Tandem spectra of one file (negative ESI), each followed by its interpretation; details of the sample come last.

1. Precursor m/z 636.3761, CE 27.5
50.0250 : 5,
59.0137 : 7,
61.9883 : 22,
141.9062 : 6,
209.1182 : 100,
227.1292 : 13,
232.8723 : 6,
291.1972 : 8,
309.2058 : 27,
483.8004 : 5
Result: Small ions: 59.0137 C2H3O2-.

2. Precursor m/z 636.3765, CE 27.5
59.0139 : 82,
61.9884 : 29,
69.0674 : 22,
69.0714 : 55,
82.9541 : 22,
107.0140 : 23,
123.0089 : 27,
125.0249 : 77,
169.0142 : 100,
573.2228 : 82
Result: Small ions: 125.0249 C6H5O3-, 69.0714 C5H9-, 59.0139 C2H3O2-.

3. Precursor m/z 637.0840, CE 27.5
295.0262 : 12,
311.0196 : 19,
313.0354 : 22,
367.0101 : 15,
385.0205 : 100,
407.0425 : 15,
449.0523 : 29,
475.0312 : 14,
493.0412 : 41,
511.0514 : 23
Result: [M-H]- of C30H22O16; a weak lead is O=C1c2c(O)cc(O)cc2OC(c2cc(O)c(O)c(O)c2-c2c(C3Oc4cc(O)cc(O)c4C(=O)C3O)cc(O)c(O)c2O)C1O or something close to it.
Structure candidates for C30H22O16 [M-H]-, most likely first: O=C1c2c(O)cc(O)cc2OC(c2cc(O)c(O)c(O)c2-c2c(C3Oc4cc(O)cc(O)c4C(=O)C3O)cc(O)c(O)c2O)C1O: 20%; O=C1c2c(O)cc(O)cc2OC(c2c(-c3cc(O)c(O)c(O)c3C3Oc4cc(O)cc(O)c4C(=O)C3O)cc(O)c(O)c2O)C1O: 4%; none of these: 76%
Peak formulas, by exact mass: 313.0354 C16H9O7-; 407.0425 C21H11O9-; 449.0523 C23H13O10-; 493.0412 C24H13O12-; 511.0514 C24H15O13-

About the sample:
Organism listed for the study: Stachyurus yunnanensis
Acquired on: Q Exactive
Project: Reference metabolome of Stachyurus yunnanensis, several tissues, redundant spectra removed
